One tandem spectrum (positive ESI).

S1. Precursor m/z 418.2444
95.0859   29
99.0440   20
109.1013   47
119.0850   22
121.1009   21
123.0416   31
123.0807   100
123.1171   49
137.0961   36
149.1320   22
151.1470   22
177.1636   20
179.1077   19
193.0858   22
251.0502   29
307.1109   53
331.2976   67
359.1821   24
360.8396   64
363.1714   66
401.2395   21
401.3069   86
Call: Best ion formula, uncertain: C20H36NO8+. A better scan would help confirm this. Retention time: 6.9 min.

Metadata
Instrument: LTQ Velos ETD
Sample: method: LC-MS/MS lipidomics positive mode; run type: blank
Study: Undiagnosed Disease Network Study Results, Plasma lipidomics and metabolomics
